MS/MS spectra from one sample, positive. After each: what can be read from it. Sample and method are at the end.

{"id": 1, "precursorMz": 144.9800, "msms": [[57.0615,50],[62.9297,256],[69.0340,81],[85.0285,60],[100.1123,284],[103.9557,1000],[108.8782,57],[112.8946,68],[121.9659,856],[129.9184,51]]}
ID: Likely inorganic or metal-containing ion. Confidence 0.80. tR 10.5 min.

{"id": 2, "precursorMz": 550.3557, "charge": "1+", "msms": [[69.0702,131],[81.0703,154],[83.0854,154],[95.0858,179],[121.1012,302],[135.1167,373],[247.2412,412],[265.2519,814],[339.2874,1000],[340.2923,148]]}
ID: C27H52NO10+; most likely C27H48O10 as [M+NH4]+. No structure assigned. Confidence 0.95. tR 10.5 min.
Structure candidates for C27H48O10 [M+NH4]+, most likely first: CCCCCCCCC=CCCCCCCCC(=O)OCC(O)COC1OC(C(=O)O)C(O)C(O)C1O (in silico), p=0.06; CCCCCCCCC=CCCCCCCCC(=O)OCC(CO)OC1OC(C(=O)O)C(O)C(O)C1O (in silico), p=0.06; not listed, p=0.88
Peaks: 69.0702 = C5H9+; 81.0703 = C6H9+; 83.0854 = C6H11+; 95.0858 = C7H11+; 121.1012 = C9H13+; 135.1167 = C10H15+; 247.2412 = C18H31+; 265.2519 = C18H33O+

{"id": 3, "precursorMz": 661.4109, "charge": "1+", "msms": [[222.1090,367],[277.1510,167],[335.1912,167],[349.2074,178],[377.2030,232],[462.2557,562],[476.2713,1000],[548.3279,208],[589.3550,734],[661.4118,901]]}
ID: C33H58N4NaO8+; most likely C33H58N4O8 as [M+Na]+. No structure assigned. Confidence 0.85. tR 10.5 min.
Structure candidates for C33H58N4O8 [M+Na]+, most likely first: Sporidesmolide-I, CC(C)CC1N=C(O)C(C(C)C)N=C(O)C(C(C)C)OC(=O)C(CC(C)C)N(C)C(=O)C(C(C)C)N=C(O)C(C(C)C)OC1=O, p=0.16; CC(C)CC1NC(=O)C(C(C)C)NC(=O)CC(C)COC(=O)C(CC(C)C)N(C)C(=O)C(C(C)C)NC(=O)C(C(C)C)OC1=O, p=0.14; not listed, p=0.70
Peaks: 349.2074 = C14H29N4O6+; 462.2557 = C22H37N3NaO6+; 476.2713 = C23H39N3NaO6+; 548.3279 = C27H47N3NaO7+; 589.3550 = C29H50N4NaO7+ (loss of C4H8O); 661.4118 = C33H58N4NaO8+ precursor

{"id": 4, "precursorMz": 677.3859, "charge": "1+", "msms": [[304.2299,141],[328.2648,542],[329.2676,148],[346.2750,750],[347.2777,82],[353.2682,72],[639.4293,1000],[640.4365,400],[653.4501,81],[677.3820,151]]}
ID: Composition C33H58KN4O8+; not identified further. This ion alone may not settle the call. tR 10.5 min.

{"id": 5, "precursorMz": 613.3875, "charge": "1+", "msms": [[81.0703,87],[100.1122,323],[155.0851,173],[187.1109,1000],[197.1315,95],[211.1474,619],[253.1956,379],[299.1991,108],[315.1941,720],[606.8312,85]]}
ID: By mass alone: 155.0851 C12H11+, 100.1122 C6H14N+, 81.0703 C6H9+. tR 10.6 min.

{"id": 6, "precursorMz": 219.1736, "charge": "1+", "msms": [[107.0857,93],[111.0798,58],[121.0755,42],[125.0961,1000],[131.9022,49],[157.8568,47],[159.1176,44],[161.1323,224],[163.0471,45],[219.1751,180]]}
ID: C15H23O+; most likely C15H22O as [M+H]+. No structure assigned. Confidence 0.83. tR 10.6 min.
Peaks: 107.0857 = C8H11+; 111.0798 = C7H11O+; 125.0961 = C8H13O+ (loss of C7H10); 159.1176 = C12H15+ (loss of C3H8O); 161.1323 = C12H17+ (loss of C3H6O); 219.1751 = C15H23O+ precursor

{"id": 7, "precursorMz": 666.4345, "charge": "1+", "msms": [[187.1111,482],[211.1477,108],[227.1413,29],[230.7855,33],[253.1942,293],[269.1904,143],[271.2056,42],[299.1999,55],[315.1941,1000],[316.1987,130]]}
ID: C40H60NO7+; most likely C40H56O7 as [M+NH4]+. No structure assigned. Confidence 0.76. tR 10.6 min.
Peaks: 187.1111 = C13H15O+; 211.1477 = C16H19+; 253.1942 = C19H25+; 269.1904 = C19H25O+; 271.2056 = C19H27O+; 299.1999 = C20H27O2+; 315.1941 = C20H27O3+

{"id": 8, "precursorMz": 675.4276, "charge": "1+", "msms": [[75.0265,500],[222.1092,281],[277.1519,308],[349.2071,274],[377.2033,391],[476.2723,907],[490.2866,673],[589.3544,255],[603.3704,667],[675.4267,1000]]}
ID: C34H60N4NaO8+; most likely C34H60N4O8 as [M+Na]+. No structure assigned. Confidence 0.90. tR 10.7 min.
Structure candidates for C34H60N4O8 [M+Na]+, most likely first: CC(C)CC1NC(=O)C(C(C)C)NC(=O)C(C(C)C)OC(=O)C(CC(C)C)N(C)C(=O)C(C(C)C)NC(=O)C(CC(C)C)OC1=O, p=0.06; Sporidesmolide II, CCC(C)C1N=C(O)C(C(C)C)OC(=O)C(CC(C)C)N(C)C(=O)C(C(C)C)N=C(O)C(C(C)C)OC(=O)C(CC(C)C)N=C1O, p=0.05; CC(C)CC1C(=O)OC(C(C)C)C(=O)NC(C(C)C)C(=O)N(C)C(CC(C)C)C(=O)OC(C(C)C)C(=O)NC(C(C)C)C(=O)N1C (in silico), p=0.04; CCC(C)C1C(=O)OC(C(C)C)C(=O)NC(C(C)C)C(=O)N(C)C(CC(C)C)C(=O)OC(C(C)C)C(=O)NC(C(C)C)C(=O)N1C (in silico), p=0.03; not listed, p=0.82
Peaks: 277.1519 = C13H22N2NaO3+; 476.2723 = C23H39N3NaO6+; 490.2866 = C24H41N3NaO6+; 589.3544 = C29H50N4NaO7+ (loss of C5H10O); 603.3704 = C30H52N4NaO7+ (loss of C4H8O); 675.4267 = C34H60N4NaO8+ precursor

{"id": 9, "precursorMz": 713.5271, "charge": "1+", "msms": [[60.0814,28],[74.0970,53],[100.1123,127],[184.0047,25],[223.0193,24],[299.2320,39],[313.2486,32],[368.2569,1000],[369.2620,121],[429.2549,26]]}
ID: Formula candidates: C39H73N2O9+ (score 0.41, explains 81%). By mass alone: 100.1123 C6H14N+, 74.0970 C4H12N+. tR 10.8 min.

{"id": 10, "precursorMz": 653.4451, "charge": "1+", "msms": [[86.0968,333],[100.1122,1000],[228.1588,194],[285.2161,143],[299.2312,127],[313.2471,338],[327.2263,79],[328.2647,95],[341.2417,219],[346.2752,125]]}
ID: [M+H]+ of C34H60N4O8; a weak lead is Sporidesmolide II, CCC(C)C1N=C(O)C(C(C)C)OC(=O)C(CC(C)C)N(C)C(=O)C(C(C)C)N=C(O)C(C(C)C)OC(=O)C(CC(C)C)N=C1O or something close to it. Likely class: Peptidomimetics. Confidence 0.59. tR 10.9 min.
Structure candidates for C34H60N4O8 [M+H]+, most likely first: Sporidesmolide II, CCC(C)C1N=C(O)C(C(C)C)OC(=O)C(CC(C)C)N(C)C(=O)C(C(C)C)N=C(O)C(C(C)C)OC(=O)C(CC(C)C)N=C1O, p=0.59; CC(C)CC1NC(=O)C(C(C)C)NC(=O)C(C(C)C)OC(=O)C(CC(C)C)N(C)C(=O)C(C(C)C)NC(=O)C(CC(C)C)OC1=O, p=0.08; not listed, p=0.33
Peaks: 86.0968 = C5H12N+; 100.1122 = C6H14N+; 228.1588 = C12H22NO3+; 285.2161 = C15H29N2O3+; 313.2471 = C17H33N2O3+; 327.2263 = C17H31N2O4+; 328.2647 = C22H34NO+; 341.2417 = C18H33N2O4+; 346.2752 = C22H36NO2+

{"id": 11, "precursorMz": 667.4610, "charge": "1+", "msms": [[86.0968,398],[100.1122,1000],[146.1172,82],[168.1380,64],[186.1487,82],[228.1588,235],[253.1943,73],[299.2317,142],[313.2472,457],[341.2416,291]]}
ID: [M+H]+ of C35H62N4O8; a weak lead is Sporidesmolide V, CCC(C)C1N=C(O)C(C(C)C)OC(=O)C(CC(C)C)N(C)C(=O)C(C(C)C)N=C(O)C(CC(C)C)OC(=O)C(CC(C)C)N=C1O or something close to it. Confidence 0.51. tR 10.9 min.
Structure candidates for C35H62N4O8 [M+H]+, most likely first: Sporidesmolide V, CCC(C)C1N=C(O)C(C(C)C)OC(=O)C(CC(C)C)N(C)C(=O)C(C(C)C)N=C(O)C(CC(C)C)OC(=O)C(CC(C)C)N=C1O, p=0.13; not listed, p=0.87
Peaks: 86.0968 = C5H12N+; 100.1122 = C6H14N+; 146.1172 = C7H16NO2+; 168.1380 = C10H18NO+; 186.1487 = C10H20NO2+; 228.1588 = C12H22NO3+; 253.1943 = C19H25+; 299.2317 = C16H31N2O3+; 313.2472 = C17H33N2O3+; 341.2416 = C18H33N2O4+

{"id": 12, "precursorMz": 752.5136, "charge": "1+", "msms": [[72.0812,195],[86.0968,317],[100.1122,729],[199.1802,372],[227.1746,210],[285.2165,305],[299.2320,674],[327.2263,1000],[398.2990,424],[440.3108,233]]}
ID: By mass alone: 100.1122 C6H14N+, 86.0968 C5H12N+, 72.0812 C4H10N+. tR 11.0 min.

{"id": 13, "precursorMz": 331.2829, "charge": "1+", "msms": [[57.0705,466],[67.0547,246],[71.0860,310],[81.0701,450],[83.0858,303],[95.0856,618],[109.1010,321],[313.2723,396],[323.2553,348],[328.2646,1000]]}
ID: Composition C19H39O4+; not identified further. Confidence 0.99. tR 11.1 min.
Peaks: 57.0705 = C4H9+; 67.0547 = C5H7+; 71.0860 = C5H11+; 81.0701 = C6H9+; 83.0858 = C6H11+; 95.0856 = C7H11+; 109.1010 = C8H13+; 313.2723 = C19H37O3+ (loss of H2O)

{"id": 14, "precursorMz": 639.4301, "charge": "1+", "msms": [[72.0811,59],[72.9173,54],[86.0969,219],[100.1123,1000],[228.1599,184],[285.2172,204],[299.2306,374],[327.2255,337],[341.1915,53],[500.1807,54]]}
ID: By mass alone: 100.1123 C6H14N+, 86.0969 C5H12N+, 72.0811 C4H10N+. tR 11.1 min.

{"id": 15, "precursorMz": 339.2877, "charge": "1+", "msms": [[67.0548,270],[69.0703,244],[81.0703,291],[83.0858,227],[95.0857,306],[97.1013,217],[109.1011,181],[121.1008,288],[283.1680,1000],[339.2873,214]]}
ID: Composition C21H39O3+; not identified further. Confidence 0.93. tR 11.2 min.
Peaks: 67.0548 = C5H7+; 69.0703 = C5H9+; 81.0703 = C6H9+; 83.0858 = C6H11+; 95.0857 = C7H11+; 97.1013 = C7H13+; 109.1011 = C8H13+; 121.1008 = C9H13+; 339.2873 = C21H39O3+ precursor

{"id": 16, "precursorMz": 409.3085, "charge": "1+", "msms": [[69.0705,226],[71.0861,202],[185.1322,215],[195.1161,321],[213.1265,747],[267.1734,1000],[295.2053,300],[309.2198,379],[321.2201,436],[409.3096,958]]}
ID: Composition C28H41O2+; not identified further. A better scan would help confirm this. Confidence 0.97. tR 11.3 min.
Peaks: 69.0705 = C5H9+; 71.0861 = C5H11+; 185.1322 = C14H17+; 195.1161 = C15H15+; 213.1265 = C15H17O+; 267.1734 = C19H23O+; 295.2053 = C21H27O+; 309.2198 = C22H29O+; 321.2201 = C23H29O+ (loss of C5H12O); 409.3096 = C28H41O2+ precursor

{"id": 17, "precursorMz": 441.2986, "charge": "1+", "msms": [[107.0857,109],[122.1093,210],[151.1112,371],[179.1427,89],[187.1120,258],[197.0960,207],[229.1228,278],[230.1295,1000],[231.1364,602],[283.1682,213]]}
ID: C28H41O4+; most likely C28H40O4 as [M+H]+. No structure assigned. Confidence 0.75. tR 11.4 min.
Peaks: 107.0857 = C8H11+; 151.1112 = C10H15O+; 179.1427 = C12H19O+; 187.1120 = C13H15O+; 197.0960 = C14H13O+; 229.1228 = C15H17O2+; 230.1295 = C15H18O2+•; 283.1682 = C19H23O2+

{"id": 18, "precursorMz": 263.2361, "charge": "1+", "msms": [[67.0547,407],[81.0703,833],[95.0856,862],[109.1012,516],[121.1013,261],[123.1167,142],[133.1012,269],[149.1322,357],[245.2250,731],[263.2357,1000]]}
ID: Composition C18H31O+; not identified further. Likely class: Fatty Acyls. Confidence 1.00. tR 11.6 min.
Peaks: 67.0547 = C5H7+; 81.0703 = C6H9+; 95.0856 = C7H11+; 109.1012 = C8H13+; 121.1013 = C9H13+; 123.1167 = C9H15+; 133.1012 = C10H13+; 149.1322 = C11H17+; 263.2357 = C18H31O+ precursor

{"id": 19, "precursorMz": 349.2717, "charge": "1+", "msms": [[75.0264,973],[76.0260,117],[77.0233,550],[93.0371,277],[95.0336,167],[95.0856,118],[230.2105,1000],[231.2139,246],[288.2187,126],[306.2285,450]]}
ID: Composition C22H37O3+; not identified further. A better scan would help confirm this. Much of the strong signal is not assigned to this ion. tR 11.7 min.

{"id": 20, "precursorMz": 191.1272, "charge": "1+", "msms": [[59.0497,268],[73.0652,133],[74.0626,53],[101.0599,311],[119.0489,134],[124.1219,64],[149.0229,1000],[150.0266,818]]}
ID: C9H19O4+; most likely C9H18O4 as [M+H]+. No structure assigned. Much of the strong signal is not assigned to this ion. tR 11.9 min.

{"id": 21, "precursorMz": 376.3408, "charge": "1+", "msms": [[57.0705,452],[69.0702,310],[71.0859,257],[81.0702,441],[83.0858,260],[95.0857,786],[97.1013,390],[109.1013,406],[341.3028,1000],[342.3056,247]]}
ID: Tentatively the lipid MG 18:0 (C21H42O4, [M+NH4]+). Confidence 0.52. tR 12.2 min.
Peaks: 57.0705 = C4H9+; 69.0702 = C5H9+; 71.0859 = C5H11+; 81.0702 = C6H9+; 83.0858 = C6H11+; 95.0857 = C7H11+; 97.1013 = C7H13+; 109.1013 = C8H13+

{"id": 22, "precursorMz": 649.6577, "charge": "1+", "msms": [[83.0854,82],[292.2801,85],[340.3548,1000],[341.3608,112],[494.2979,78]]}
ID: Best ion formula, uncertain: C42H85N2O2+. tR 12.4 min.

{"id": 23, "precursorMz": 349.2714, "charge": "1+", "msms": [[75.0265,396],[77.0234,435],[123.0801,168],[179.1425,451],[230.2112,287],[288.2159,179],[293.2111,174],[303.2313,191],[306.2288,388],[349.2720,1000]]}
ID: Neutral losses: C2H6O to 303.2313, C4H8 to 293.2111. By mass alone: 77.0234 C2H5O3+. tR 12.4 min.

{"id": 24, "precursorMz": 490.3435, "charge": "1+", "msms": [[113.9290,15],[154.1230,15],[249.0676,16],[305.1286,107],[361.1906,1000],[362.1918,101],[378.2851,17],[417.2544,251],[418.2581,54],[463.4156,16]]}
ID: Best ion formula, uncertain: C29H49NO3P+. This ion alone may not settle the call. tR 12.5 min.

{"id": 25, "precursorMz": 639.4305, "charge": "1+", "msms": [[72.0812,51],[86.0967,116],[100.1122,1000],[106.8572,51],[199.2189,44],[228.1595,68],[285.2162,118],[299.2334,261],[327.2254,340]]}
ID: By mass alone: 100.1122 C6H14N+, 86.0967 C5H12N+, 72.0812 C4H10N+. tR 12.5 min.

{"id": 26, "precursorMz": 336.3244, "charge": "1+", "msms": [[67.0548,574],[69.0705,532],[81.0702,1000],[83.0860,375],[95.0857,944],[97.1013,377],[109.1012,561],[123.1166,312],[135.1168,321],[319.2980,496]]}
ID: C22H42NO+; most likely C22H41NO as [M+H]+. No structure assigned. Confidence 0.70. tR 12.7 min.
Peaks: 67.0548 = C5H7+; 69.0705 = C5H9+; 81.0702 = C6H9+; 83.0860 = C6H11+; 95.0857 = C7H11+; 97.1013 = C7H13+; 109.1012 = C8H13+; 123.1166 = C9H15+; 135.1168 = C10H15+; 319.2980 = C22H39O+ (loss of NH3)

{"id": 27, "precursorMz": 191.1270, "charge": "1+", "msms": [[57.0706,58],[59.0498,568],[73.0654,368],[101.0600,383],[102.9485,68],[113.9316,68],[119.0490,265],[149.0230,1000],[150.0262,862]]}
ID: C9H19O4+; most likely C9H18O4 as [M+H]+. No structure assigned. Much of the strong signal is not assigned to this ion. tR 14.1 min.

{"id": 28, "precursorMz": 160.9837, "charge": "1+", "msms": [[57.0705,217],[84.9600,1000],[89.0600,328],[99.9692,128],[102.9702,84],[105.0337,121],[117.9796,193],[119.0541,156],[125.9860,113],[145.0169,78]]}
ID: Neutral losses: HNCO to 117.9796. tR 14.2 min.

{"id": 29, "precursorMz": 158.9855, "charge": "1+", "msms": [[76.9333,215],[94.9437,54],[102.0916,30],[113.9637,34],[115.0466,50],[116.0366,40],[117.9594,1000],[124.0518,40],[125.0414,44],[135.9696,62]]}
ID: Likely inorganic or metal-containing ion. Confidence 0.80. tR 14.3 min.

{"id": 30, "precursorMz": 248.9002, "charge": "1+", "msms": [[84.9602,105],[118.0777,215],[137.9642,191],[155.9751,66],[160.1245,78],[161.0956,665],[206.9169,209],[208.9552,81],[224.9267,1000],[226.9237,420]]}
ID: Unassigned. tR 14.3 min.

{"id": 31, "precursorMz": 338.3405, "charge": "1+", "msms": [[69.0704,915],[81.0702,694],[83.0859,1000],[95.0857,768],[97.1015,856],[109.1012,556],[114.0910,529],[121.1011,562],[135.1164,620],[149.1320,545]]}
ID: C22H44NO+; most likely C22H43NO as [M+H]+. No structure assigned. Likely class: Fatty Acyls. Confidence 0.92. tR 14.3 min.
Peaks: 69.0704 = C5H9+; 81.0702 = C6H9+; 83.0859 = C6H11+; 95.0857 = C7H11+; 97.1015 = C7H13+; 109.1012 = C8H13+; 114.0910 = C6H12NO+; 121.1011 = C9H13+; 135.1164 = C10H15+; 149.1320 = C11H17+

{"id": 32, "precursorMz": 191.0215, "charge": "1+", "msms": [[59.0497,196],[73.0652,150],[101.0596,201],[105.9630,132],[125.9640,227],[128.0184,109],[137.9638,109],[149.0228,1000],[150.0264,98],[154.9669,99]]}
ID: By mass alone: 59.0497 C3H7O+. tR 14.4 min.

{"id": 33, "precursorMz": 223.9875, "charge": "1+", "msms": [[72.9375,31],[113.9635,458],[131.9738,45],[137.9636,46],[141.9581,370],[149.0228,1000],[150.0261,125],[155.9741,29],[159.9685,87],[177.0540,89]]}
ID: Likely inorganic or metal-containing ion. Confidence 0.80. tR 14.4 min.

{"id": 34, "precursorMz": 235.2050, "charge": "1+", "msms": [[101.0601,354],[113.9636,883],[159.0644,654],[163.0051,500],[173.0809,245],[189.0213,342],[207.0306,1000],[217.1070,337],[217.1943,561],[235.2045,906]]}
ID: Best ion formula, uncertain: C16H27O+. Much of the strong signal is not assigned to this ion. tR 14.9 min.

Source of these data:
Organisms in the study include: Bacteria, Fungi
Acquired on: Q Exactive Plus
Preparation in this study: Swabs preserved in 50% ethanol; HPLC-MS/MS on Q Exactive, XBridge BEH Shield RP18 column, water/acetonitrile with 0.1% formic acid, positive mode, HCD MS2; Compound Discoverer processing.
Material: building material coupon swab
Setting: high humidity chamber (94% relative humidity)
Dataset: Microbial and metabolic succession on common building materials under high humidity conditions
